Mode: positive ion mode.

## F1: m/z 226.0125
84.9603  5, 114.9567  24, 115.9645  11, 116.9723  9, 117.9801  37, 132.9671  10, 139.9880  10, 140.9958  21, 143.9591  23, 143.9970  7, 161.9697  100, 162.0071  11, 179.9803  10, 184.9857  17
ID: Likely inorganic or metal-containing ion. (p = 0.80). Retention time: 26.7 min.

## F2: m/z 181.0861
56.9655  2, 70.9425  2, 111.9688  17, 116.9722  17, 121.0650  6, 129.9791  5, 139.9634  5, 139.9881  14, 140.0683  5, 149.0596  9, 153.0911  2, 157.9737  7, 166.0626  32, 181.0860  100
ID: Likely formula C10H12O3 ([M+H]+, ion C10H13O3+). Retention time: 27.1 min.

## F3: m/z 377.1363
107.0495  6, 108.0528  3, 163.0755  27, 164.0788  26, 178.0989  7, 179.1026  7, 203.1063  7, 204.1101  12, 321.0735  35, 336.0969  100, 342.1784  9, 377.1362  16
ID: Likely formula C21H22O5 ([M+Na]+, ion C21H22NaO5+). (p = 0.76). Retention time: 25.3 min.
Assigned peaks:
377.1362 = C21H22NaO5+ (precursor)
336.0969 = C18H17NaO5+•
321.0735 = C17H14NaO5+ (C4H8 lost)
203.1063 = C13H15O2+
163.0755 = C10H11O2+
107.0495 = C7H7O+

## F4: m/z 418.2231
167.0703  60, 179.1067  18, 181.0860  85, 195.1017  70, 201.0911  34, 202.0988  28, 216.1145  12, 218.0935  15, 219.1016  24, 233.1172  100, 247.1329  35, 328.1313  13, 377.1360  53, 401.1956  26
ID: Likely formula C23H28O6 ([M+NH4]+, ion C23H32NO6+). (p = 0.84). Retention time: 25.4 min.
Assigned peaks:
401.1956 = C23H29O6+ (NH3 lost)
328.1313 = C19H20O5+•
247.1329 = C15H19O3+
233.1172 = C14H17O3+
219.1016 = C13H15O3+
218.0935 = C13H14O3+•
216.1145 = C14H16O2+•
202.0988 = C13H14O2+•
201.0911 = C13H13O2+
195.1017 = C11H15O3+
181.0860 = C10H13O3+
179.1067 = C11H15O2+
167.0703 = C9H11O3+

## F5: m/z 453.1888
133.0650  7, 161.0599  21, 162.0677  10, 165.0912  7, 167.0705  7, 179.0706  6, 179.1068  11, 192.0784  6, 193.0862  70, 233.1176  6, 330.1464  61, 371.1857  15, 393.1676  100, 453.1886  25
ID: Likely formula C24H30O7 ([M+Na]+, ion C24H30NaO7+). (p = 0.95). Retention time: 27.0 min.
Assigned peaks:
453.1886 = C24H30NaO7+ (precursor)
393.1676 = C22H26NaO5+ (C2H4O2 lost)
371.1857 = C22H27O5+ (C2H3NaO2 lost)
330.1464 = C19H22O5+•
233.1176 = C14H17O3+
193.0862 = C11H13O3+
179.1068 = C11H15O2+
179.0706 = C10H11O3+
167.0705 = C9H11O3+
165.0912 = C10H13O2+
162.0677 = C10H10O2+•
161.0599 = C10H9O2+
133.0650 = C9H9O+
Structure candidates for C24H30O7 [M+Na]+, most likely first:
Piperkadsin b, C=CCC1(C(C)C(OC(C)=O)c2ccc(OC)c(OC)c2)C=C(OC)C(OC)=CC1=O (19%)
C=CCc1cc(OC)c(OC)cc1OC(C)C(OC(C)=O)c1ccc(OC)c(OC)c1 (15%)
C=CCc1ccc(OC)c(OC(C)C(OC(C)=O)c2ccc(OC)c(OC)c2)c1OC (4%)
other (62%)

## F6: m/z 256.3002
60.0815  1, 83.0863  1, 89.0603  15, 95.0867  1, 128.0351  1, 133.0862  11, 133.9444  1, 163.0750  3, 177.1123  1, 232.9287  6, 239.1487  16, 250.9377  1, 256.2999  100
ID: Best ion formula, uncertain: C17H38N+. This spectrum alone may not be enough to confirm it. Retention time: 26.4 min.

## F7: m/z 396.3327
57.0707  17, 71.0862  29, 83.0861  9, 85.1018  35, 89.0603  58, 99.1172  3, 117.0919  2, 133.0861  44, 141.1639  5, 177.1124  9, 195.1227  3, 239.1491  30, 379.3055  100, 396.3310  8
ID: Tentatively 2-[2-[2-[2-(2-decoxyethoxy)ethoxy]ethoxy]ethoxy]ethanol, CCCCCCCCCCOCCOCCOCCOCCOCCO or a related isomer (C20H42O6, [M+NH4]+). (p = 0.53). Retention time: 26.8 min.
Assigned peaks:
396.3310 = C20H46NO6+ (precursor)
379.3055 = C20H43O6+ (NH3 lost)
239.1491 = C10H23O6+
177.1124 = C8H17O4+
141.1639 = C10H21+
133.0861 = C6H13O3+
89.0603 = C4H9O2+
85.1018 = C6H13+
83.0861 = C6H11+
71.0862 = C5H11+
57.0707 = C4H9+
Structure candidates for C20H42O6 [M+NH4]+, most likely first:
2-[2-[2-[2-(2-decoxyethoxy)ethoxy]ethoxy]ethoxy]ethanol, CCCCCCCCCCOCCOCCOCCOCCOCCO (32%)
CCCCC(C)CCCCOCCOCCOCCOCCOCCO (6%)
CCCCCCC(C)CCOCCOCCOCCOCCOCCO (5%)
CC(C)CCCCCCCOCCOCCOCCOCCOCCO (4%)
CCCCCC(C)CCCOCCOCCOCCOCCOCCO (4%)
other (49%)

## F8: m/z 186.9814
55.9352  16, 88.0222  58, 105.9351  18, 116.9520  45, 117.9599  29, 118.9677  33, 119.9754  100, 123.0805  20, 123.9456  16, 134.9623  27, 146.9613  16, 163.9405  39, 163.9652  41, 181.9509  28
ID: Likely inorganic or metal-containing ion. (p = 0.80). Retention time: 26.4 min.

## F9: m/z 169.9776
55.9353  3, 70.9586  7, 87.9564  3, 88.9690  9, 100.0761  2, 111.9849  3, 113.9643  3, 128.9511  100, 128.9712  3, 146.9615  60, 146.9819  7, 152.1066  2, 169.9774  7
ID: Likely inorganic or metal-containing ion. (p = 0.80). Retention time: 26.7 min.

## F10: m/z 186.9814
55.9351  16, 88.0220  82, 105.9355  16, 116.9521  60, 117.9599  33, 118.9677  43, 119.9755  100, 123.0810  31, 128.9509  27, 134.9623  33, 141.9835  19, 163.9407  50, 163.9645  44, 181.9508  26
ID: Likely inorganic or metal-containing ion. (p = 0.80). Retention time: 25.9 min.

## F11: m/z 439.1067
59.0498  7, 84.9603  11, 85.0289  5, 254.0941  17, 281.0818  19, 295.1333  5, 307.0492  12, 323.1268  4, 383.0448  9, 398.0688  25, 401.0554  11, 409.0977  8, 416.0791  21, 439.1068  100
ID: Neutral losses: C4H8 to 383.0448. Low-mass fragments fit 85.0289 C4H5O2+. No formula scored well. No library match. Retention time: 27.0 min.

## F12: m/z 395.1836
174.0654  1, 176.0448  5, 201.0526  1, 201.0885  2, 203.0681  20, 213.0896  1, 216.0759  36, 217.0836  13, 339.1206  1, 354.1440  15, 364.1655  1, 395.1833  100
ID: Tentatively C=CCc1cc(OC)c(OC(C)Cc2ccc(OC)c(OC)c2)c(OC)c1 (C22H28O5, [M+Na]+). (p = 0.55). Retention time: 25.7 min.
Assigned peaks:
395.1833 = C22H28NaO5+ (precursor)
354.1440 = C19H23NaO5+•
217.0836 = C11H14NaO3+
216.0759 = C11H13NaO3+•
203.0681 = C10H12NaO3+
201.0885 = C11H14NaO2+
176.0448 = C8H9NaO3+•
Structure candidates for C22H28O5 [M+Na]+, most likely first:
C=CCc1cc(OC)c(OC(C)Cc2ccc(OC)c(OC)c2)c(OC)c1 (55%)
other (45%)

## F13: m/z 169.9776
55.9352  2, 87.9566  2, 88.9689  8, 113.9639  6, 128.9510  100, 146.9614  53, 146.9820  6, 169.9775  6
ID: Likely inorganic or metal-containing ion. (p = 0.80). Retention time: 25.4 min.

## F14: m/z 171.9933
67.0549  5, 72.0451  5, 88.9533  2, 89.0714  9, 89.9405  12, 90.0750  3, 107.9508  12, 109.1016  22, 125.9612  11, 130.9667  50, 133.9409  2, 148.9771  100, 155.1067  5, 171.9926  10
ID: Reads as iron adduct ion (FeC4H8N2O2+). (p = 0.95). Retention time: 26.3 min.

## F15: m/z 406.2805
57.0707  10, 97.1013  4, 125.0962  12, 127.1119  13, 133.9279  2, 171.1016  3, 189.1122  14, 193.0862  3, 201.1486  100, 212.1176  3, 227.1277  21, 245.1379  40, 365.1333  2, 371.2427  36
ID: Best ion formula, uncertain: C20H40NO7+. Retention time: 26.0 min.
Assigned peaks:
371.2427 = C20H35O6+ (H2O + NH3 lost)
245.1379 = C12H21O5+
201.1486 = C11H21O3+
189.1122 = C9H17O4+
127.1119 = C8H15O+
125.0962 = C8H13O+
57.0707 = C4H9+

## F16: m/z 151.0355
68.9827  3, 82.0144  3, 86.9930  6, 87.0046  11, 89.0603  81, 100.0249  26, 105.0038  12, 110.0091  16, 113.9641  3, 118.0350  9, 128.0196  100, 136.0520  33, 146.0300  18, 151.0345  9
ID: Reads as magnesium adduct ion (MgC5H7N2O2+). (p = 0.60). Retention time: 26.6 min.

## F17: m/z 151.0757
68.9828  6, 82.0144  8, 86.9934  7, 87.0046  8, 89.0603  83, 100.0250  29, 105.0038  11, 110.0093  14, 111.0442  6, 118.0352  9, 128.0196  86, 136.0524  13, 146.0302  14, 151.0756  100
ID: Ion formula C9H11O2+; adduct and structure open. May be an in-source fragment. Retention time: 25.7 min.

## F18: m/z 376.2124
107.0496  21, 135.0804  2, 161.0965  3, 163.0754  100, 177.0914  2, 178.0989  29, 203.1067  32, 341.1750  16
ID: Likely Virolin, CC=Cc1ccc(OC(C)C(O)c2ccc(OC)c(OC)c2)c(OC)c1 (C21H26O5, [M+NH4]+). Class: Lignan glycosides. (p = 0.70). Retention time: 25.3 min.
Assigned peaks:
341.1750 = C21H25O4+ (H2O + NH3 lost)
203.1067 = C13H15O2+
178.0989 = C11H14O2+•
163.0754 = C10H11O2+ (*Oc1ccc(C=CC)cc1OC)
107.0496 = C7H7O+
Structure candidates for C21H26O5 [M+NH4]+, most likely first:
Virolin, CC=Cc1ccc(OC(C)C(O)c2ccc(OC)c(OC)c2)c(OC)c1 (70%)
CC=Cc1cc(OC)cc(OC(C)C(O)c2ccc(OC)c(OC)c2)c1 (4%)
CC=Cc1ccc(OC(C)C(O)c2cc(OC)c(OC)c(OC)c2)cc1 (3%)
other (23%)

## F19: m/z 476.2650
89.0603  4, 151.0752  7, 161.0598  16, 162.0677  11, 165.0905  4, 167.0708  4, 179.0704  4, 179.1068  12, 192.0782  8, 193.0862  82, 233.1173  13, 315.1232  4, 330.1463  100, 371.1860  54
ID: Likely formula C26H34O7 ([M+NH4]+, ion C26H38NO7+). (p = 0.79). Retention time: 26.9 min.
Assigned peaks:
371.1860 = C22H27O5+
330.1463 = C19H22O5+•
315.1232 = C18H19O5+
233.1173 = C14H17O3+
193.0862 = C11H13O3+
179.1068 = C11H15O2+
162.0677 = C10H10O2+•
161.0598 = C10H9O2+
151.0752 = C9H11O2+

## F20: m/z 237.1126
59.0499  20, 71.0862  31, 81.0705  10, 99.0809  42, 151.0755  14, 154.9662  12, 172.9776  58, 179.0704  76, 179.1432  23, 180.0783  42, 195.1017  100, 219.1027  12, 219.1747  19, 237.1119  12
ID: Likely formula C13H16O4 ([M+H]+, ion C13H17O4+). (p = 0.84). Retention time: 26.0 min.
Assigned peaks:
237.1119 = C13H17O4+ (precursor)
219.1027 = C13H15O3+ (H2O lost)
195.1017 = C11H15O3+ (C2H2O lost)
180.0783 = C10H12O3+•
179.0704 = C10H11O3+ (C3H6O lost)
151.0755 = C9H11O2+ (C4H6O2 lost)
99.0809 = C6H11O+
81.0705 = C6H9+
71.0862 = C5H11+
59.0499 = C3H7O+

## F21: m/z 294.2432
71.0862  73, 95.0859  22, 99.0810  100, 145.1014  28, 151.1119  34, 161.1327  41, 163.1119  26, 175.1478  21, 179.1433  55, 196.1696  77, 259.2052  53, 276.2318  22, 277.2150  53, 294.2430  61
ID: A weak lead: FA 18:3;O amide, C18H31NO2, [M+H]+. (p = 0.72). Retention time: 26.8 min.
Assigned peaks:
294.2430 = C18H32NO2+ (precursor)
276.2318 = C18H30NO+ (H2O lost)
196.1696 = C12H22NO+ (C6H10O lost)
179.1433 = C12H19O+
175.1478 = C13H19+
163.1119 = C11H15O+
161.1327 = C12H17+
151.1119 = C10H15O+
145.1014 = C11H13+
99.0810 = C6H11O+
95.0859 = C7H11+
71.0862 = C5H11+

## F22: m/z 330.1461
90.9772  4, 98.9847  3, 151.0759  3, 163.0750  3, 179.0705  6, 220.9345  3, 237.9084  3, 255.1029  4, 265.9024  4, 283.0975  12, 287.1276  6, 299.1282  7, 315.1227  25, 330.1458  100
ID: Low-mass fragments fit 151.0759 C9H11O2+. No formula scored well. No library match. Retention time: 26.9 min.

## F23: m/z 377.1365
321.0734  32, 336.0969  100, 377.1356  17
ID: Likely formula C21H22O5 ([M+Na]+, ion C21H22NaO5+). (p = 0.75). Retention time: 25.7 min.
Assigned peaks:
377.1356 = C21H22NaO5+ (precursor)
336.0969 = C18H17NaO5+•
321.0734 = C17H14NaO5+ (C4H8 lost)

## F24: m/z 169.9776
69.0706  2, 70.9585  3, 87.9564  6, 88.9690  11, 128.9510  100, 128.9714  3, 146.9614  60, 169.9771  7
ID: Likely inorganic or metal-containing ion. (p = 0.80). Retention time: 25.8 min.

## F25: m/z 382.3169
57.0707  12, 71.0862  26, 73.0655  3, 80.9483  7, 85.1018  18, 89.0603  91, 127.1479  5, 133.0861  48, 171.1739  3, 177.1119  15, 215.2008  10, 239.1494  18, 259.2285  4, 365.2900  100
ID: Tentatively 3,6,9,12,15-Pentaoxatetracosan-1-ol, CCCCCCCCCOCCOCCOCCOCCOCCO or a related isomer (C19H40O6, [M+NH4]+). Class: Organooxygen compounds. (p = 0.50). Retention time: 26.0 min.
Assigned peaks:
365.2900 = C19H41O6+ (NH3 lost)
239.1494 = C10H23O6+
177.1119 = C8H17O4+
133.0861 = C6H13O3+
127.1479 = C9H19+
89.0603 = C4H9O2+
85.1018 = C6H13+
71.0862 = C5H11+
57.0707 = C4H9+
Structure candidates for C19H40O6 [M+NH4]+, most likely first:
3,6,9,12,15-Pentaoxatetracosan-1-ol, CCCCCCCCCOCCOCCOCCOCCOCCO (31%)
CC(C)CCCCCCOCCOCCOCCOCCOCCO (6%)
CCC(C)CCCCCOCCOCCOCCOCCOCCO (5%)
other (58%)

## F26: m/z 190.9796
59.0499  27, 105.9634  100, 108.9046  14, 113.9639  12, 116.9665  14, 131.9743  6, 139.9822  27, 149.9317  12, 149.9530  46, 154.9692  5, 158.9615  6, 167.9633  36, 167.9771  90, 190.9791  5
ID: Likely inorganic or metal-containing ion. (p = 0.80). Retention time: 26.3 min.

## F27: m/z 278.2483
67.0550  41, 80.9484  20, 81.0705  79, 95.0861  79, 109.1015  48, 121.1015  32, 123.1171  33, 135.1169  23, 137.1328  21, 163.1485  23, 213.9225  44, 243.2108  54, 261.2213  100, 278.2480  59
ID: Likely the lipid FA 18:3 amide (C18H31NO, [M+H]+). (p = 0.76). Retention time: 25.6 min.
Assigned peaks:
278.2480 = C18H32NO+ (precursor)
261.2213 = C18H29O+ (NH3 lost)
243.2108 = C18H27+ (H2O + NH3 lost)
163.1485 = C12H19+
137.1328 = C10H17+
135.1169 = C10H15+
123.1171 = C9H15+
121.1015 = C9H13+
109.1015 = C8H13+
95.0861 = C7H11+
81.0705 = C6H9+
67.0550 = C5H7+

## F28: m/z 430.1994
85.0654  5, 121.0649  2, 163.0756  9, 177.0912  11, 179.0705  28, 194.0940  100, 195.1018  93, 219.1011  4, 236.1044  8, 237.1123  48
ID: Low-mass fragments fit 85.0654 C5H9O+. Ranked ion formulas (unconfirmed): C20H33NO7P+ (score 0.39, explains 96%); C25H29NNaO4+ (score 0.13, explains 96%). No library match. Retention time: 26.9 min.

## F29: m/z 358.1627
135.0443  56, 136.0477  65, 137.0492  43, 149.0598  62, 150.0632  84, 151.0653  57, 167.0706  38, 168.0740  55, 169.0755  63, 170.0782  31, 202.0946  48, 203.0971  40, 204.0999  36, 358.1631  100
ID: Low-mass fragments fit 167.0706 C9H11O3+. No formula scored well. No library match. Retention time: 27.0 min.

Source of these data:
Organism or sample type: Piper nigrum
MS platform: Q Exactive
Material: leaf
Title: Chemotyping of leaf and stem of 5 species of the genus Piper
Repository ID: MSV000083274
